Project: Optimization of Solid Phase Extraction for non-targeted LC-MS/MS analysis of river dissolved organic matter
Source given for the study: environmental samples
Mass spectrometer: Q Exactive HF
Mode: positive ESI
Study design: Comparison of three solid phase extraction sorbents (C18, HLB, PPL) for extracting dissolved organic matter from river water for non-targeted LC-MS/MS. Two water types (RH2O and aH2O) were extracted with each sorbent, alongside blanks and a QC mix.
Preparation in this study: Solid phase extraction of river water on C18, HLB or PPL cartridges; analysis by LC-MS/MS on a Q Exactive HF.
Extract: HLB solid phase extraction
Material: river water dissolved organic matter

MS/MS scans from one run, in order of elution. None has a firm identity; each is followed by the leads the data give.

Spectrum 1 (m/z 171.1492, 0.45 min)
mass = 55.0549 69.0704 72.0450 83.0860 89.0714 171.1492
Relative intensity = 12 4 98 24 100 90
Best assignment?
Fragments: 89.0714 C3H9N2O+, 83.0860 C6H11+, 72.0450 C3H6NO+, 55.0549 C4H7+. Ion C9H19N2O+, likely [M+H]+ of C9H18N2O; structure open. Confidence 0.90.
Chance of each structure for C9H18N2O [M+H]+: 3-Cyclohexyl-1,1-dimethylurea, CN(C)C(=O)NC1CCCCC1: 0.24; not listed: 0.76

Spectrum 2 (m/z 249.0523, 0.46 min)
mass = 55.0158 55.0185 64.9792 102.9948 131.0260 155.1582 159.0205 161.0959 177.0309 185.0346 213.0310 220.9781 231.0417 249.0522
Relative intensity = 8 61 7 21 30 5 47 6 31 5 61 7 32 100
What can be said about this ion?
Precursor loses H2O to 231.0417, 2 H2O to 213.0310, C6H10O4 to 102.9948. Fragments: 231.0417 C9H12O5P+, 213.0310 C9H10O4P+, 159.0205 C6H8O3P+, 55.0185 C3H3O+. Best ion formula, uncertain: C9H14O6P+. Confidence 0.79.
Chance of each structure for C9H15O7P [M+H-H2O]+: 3-[bis(2-carboxyethyl)phosphoryl]propanoic acid, O=C(O)CCP(=O)(CCC(=O)O)CCC(=O)O: 0.30; not listed: 0.70

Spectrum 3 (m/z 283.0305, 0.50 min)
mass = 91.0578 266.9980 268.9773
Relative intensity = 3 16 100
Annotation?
Likely inorganic or metal-containing ion. Confidence 0.80.

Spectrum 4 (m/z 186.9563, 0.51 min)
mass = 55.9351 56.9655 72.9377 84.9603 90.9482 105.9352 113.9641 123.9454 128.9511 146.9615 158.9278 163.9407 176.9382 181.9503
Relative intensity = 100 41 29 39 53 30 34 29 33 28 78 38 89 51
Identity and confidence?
Likely inorganic or metal-containing ion. Confidence 0.80.

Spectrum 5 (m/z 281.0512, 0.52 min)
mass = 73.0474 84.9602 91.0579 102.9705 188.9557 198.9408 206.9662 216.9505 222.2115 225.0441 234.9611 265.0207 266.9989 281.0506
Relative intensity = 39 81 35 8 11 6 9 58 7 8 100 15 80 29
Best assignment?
Likely siloxane background ion. This scan alone may not settle the call. Confidence 0.93.

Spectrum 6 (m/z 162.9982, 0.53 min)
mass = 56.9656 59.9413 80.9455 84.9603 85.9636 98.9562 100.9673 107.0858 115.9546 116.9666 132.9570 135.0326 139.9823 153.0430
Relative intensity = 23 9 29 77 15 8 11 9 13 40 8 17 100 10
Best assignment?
Likely inorganic or metal-containing ion. Confidence 0.80.

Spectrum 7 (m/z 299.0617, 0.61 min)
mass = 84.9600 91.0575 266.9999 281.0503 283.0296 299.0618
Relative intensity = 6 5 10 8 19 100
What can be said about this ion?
Likely metal adduct ion. Confidence 0.52.

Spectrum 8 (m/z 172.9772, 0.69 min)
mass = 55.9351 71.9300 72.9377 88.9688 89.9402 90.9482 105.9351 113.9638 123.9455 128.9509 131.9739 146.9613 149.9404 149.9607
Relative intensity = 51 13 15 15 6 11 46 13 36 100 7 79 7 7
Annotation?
Likely inorganic or metal-containing ion. Confidence 0.80.

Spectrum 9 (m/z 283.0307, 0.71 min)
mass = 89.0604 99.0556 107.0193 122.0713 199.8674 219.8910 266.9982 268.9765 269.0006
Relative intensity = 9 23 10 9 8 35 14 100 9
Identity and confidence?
Likely iron adduct ion: FeC8H19O5S+. Confidence 0.52.

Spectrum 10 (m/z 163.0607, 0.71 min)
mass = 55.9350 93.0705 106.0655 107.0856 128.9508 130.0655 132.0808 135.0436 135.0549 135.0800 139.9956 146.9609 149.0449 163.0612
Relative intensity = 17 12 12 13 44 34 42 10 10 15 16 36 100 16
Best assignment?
Likely siloxane background ion. This scan alone may not settle the call. Confidence 0.93.

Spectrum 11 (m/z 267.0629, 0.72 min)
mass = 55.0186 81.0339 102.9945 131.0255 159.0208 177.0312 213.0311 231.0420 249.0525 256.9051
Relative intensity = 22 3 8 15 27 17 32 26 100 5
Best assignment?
Precursor loses H2O to 249.0525, 2 H2O to 231.0420, 3 H2O to 213.0311. [M+H]+ of C9H15O7P; best candidate, uncertain: 3-[bis(2-carboxyethyl)phosphoryl]propanoic acid, O=C(O)CCP(=O)(CCC(=O)O)CCC(=O)O. Confidence 0.55.
Chance of each structure for C9H15O7P [M+H]+: 3-[bis(2-carboxyethyl)phosphoryl]propanoic acid, O=C(O)CCP(=O)(CCC(=O)O)CCC(=O)O: 0.55; not listed: 0.45

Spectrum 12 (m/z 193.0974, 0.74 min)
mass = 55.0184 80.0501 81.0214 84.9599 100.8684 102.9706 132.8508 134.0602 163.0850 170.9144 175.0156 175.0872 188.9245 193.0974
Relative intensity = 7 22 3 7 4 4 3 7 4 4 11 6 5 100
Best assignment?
Precursor loses H2O to 175.0872. Assigned ions: 175.0872 C10H11N2O+, 134.0602 C8H8NO+, 80.0501 C5H6N+, 55.0184 C3H3O+. Ion C10H13N2O2+, likely [M+H]+ of C10H12N2O2; structure open. Confidence 0.77.
Chance of each structure for C10H12N2O2 [M+H]+: 3-Hydroxycotinine, CN1C(=O)C(O)CC1c1cccnc1: 0.21; n'-hydroxymethylnorcotinine, O=C1CCC(c2cccnc2)N1CO: 0.04; not listed: 0.75

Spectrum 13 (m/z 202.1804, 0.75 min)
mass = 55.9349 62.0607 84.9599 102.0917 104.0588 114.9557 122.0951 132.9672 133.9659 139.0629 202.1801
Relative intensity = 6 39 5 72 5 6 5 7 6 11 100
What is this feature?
Likely 4-Hydroxy-1-(2-hydroxyethyl)-2,2,6,6-tetramethylpiperidine, CC1(C)CC(O)CC(C)(C)N1CCO (C11H23NO2, [M+H]+). This scan alone may not settle the call. Confidence 0.73.
Chance of each structure for C11H23NO2 [M+H]+: 4-Hydroxy-1-(2-hydroxyethyl)-2,2,6,6-tetramethylpiperidine, CC1(C)CC(O)CC(C)(C)N1CCO: 0.73; 1-(2-hydroxyethyl)-2,2,5,6-tetramethylpiperidin-4-ol, CC1C(O)CC(C)(C)N(CCO)C1C: 0.04; 1-(2-hydroxyethyl)-2,2,5,5-tetramethylpiperidin-4-ol, CC1(C)CN(CCO)C(C)(C)CC1O: 0.03; not listed: 0.20

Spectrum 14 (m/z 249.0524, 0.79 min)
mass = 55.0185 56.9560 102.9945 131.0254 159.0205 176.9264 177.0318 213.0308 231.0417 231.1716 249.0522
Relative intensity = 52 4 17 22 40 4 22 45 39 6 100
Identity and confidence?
Precursor loses H2O to 231.0417, 2 H2O to 213.0308, C6H10O4 to 102.9945. Fragment formulas: 231.0417 C9H12O5P+, 213.0308 C9H10O4P+, 177.0318 C6H10O4P+, 159.0205 C6H8O3P+, 55.0185 C3H3O+. Best ion formula, uncertain: C9H14O6P+. Confidence 0.79.
Chance of each structure for C9H15O7P [M+H-H2O]+: 3-[bis(2-carboxyethyl)phosphoryl]propanoic acid, O=C(O)CCP(=O)(CCC(=O)O)CCC(=O)O: 0.30; not listed: 0.70

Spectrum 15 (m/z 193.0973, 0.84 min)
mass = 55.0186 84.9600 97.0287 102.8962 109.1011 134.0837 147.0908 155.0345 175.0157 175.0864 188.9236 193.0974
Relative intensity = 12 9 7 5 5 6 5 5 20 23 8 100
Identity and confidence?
Precursor loses H2O to 175.0864. Best ion formula, uncertain: C10H13N2O2+. Confidence 0.74.
Chance of each structure for C10H12N2O2 [M+H]+: 3-(6,7-dihydro-5H-cyclopenta[b]pyrazin-3-yl)propanoic acid, O=C(O)CCc1cnc2c(n1)CCC2: 0.19; not listed: 0.81

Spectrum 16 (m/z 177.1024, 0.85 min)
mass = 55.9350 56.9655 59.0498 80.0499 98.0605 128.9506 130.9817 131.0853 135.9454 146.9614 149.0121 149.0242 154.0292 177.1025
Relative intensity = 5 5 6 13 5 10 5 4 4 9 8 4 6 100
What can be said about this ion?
Fragments: 80.0499 C5H6N+, 59.0498 C3H7O+. [M+H]+ of C10H12N2O; best candidate, uncertain: cotinine, CN1C(=O)CCC1c1cccnc1.

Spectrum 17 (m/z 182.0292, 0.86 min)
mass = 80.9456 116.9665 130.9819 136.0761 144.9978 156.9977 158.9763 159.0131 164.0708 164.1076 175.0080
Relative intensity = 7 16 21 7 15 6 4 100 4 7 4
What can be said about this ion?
Likely inorganic or metal-containing ion. This scan alone may not settle the call. Confidence 0.78.

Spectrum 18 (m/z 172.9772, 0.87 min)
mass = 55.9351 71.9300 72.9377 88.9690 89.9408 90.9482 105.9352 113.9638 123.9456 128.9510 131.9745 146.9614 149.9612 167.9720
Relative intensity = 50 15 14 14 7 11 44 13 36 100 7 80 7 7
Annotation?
Likely inorganic or metal-containing ion. Confidence 0.80.

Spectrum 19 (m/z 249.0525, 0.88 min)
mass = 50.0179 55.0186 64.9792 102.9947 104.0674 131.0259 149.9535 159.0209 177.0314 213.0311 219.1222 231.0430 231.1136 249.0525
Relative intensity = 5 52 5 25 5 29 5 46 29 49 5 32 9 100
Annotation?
Precursor loses H2O to 231.0430, 2 H2O to 213.0311, C6H10O4 to 102.9947. Main product ions: 213.0311 C9H10O4P+, 159.0209 C6H8O3P+, 55.0186 C3H3O+. Best ion formula, uncertain: C9H14O6P+. Confidence 0.79.
Chance of each structure for C9H15O7P [M+H-H2O]+: 3-[bis(2-carboxyethyl)phosphoryl]propanoic acid, O=C(O)CCP(=O)(CCC(=O)O)CCC(=O)O: 0.30; not listed: 0.70

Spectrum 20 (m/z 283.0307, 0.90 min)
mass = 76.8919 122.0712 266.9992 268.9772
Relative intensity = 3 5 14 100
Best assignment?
Likely inorganic or metal-containing ion. Confidence 0.65.

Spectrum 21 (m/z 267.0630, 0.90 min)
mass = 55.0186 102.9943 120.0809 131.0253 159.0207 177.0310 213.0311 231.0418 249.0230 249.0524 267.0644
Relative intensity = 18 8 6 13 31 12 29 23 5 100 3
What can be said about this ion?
Precursor loses H2O to 249.0524, 2 H2O to 231.0418, 3 H2O to 213.0311. [M+H]+ of C9H15O7P; best candidate, uncertain: 3-[bis(2-carboxyethyl)phosphoryl]propanoic acid, O=C(O)CCP(=O)(CCC(=O)O)CCC(=O)O. Confidence 0.55.
Chance of each structure for C9H15O7P [M+H]+: 3-[bis(2-carboxyethyl)phosphoryl]propanoic acid, O=C(O)CCP(=O)(CCC(=O)O)CCC(=O)O: 0.55; not listed: 0.45

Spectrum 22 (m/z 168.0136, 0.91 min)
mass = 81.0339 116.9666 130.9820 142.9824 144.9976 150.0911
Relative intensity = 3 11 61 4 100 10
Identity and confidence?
Likely inorganic or metal-containing ion. This scan alone may not settle the call. Confidence 0.78.

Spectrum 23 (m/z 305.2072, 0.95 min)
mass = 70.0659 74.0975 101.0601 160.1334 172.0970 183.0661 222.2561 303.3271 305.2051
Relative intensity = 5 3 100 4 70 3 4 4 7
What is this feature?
Best ion formula, uncertain: C14H29N2O5+. Confidence 0.56.

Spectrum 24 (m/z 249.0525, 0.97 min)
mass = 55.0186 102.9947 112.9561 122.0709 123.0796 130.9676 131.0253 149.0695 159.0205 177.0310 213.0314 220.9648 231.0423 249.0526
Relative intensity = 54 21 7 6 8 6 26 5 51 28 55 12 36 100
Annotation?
Precursor loses H2O to 231.0423, 2 H2O to 213.0314, C6H10O4 to 102.9947. Best ion formula, uncertain: C9H14O6P+. Confidence 0.79.
Chance of each structure for C9H15O7P [M+H-H2O]+: 3-[bis(2-carboxyethyl)phosphoryl]propanoic acid, O=C(O)CCP(=O)(CCC(=O)O)CCC(=O)O: 0.30; not listed: 0.70

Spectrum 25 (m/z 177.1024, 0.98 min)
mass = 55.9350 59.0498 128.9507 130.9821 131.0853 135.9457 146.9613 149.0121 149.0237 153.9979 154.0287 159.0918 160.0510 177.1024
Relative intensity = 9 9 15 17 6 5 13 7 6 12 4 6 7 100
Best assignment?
Precursor loses H2O to 159.0918. Ion C10H13N2O+, likely [M+H]+ of C10H12N2O; structure open.

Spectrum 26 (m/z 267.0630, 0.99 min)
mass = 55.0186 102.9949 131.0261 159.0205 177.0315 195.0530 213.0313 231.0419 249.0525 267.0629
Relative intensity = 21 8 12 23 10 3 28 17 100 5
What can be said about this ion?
Precursor loses H2O to 249.0525, 2 H2O to 231.0419, 3 H2O to 213.0313. Main product ions: 249.0525 C9H14O6P+, 213.0313 C9H10O4P+, 159.0205 C6H8O3P+, 55.0186 C3H3O+. [M+H]+ of C9H15O7P; best candidate, uncertain: 3-[bis(2-carboxyethyl)phosphoryl]propanoic acid, O=C(O)CCP(=O)(CCC(=O)O)CCC(=O)O. Confidence 0.55.
Chance of each structure for C9H15O7P [M+H]+: 3-[bis(2-carboxyethyl)phosphoryl]propanoic acid, O=C(O)CCP(=O)(CCC(=O)O)CCC(=O)O: 0.55; not listed: 0.45

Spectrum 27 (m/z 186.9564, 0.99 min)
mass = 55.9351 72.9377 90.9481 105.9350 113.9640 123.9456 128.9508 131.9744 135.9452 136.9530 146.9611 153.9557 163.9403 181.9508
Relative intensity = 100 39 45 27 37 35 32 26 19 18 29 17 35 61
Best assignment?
Likely inorganic or metal-containing ion. Confidence 0.80.

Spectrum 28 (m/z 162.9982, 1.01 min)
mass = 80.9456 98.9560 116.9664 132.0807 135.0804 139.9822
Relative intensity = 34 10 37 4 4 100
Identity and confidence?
Likely inorganic or metal-containing ion. Confidence 0.80.

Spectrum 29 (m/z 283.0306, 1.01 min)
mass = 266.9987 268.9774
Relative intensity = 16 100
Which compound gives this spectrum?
Likely inorganic or metal-containing ion. Confidence 0.65.
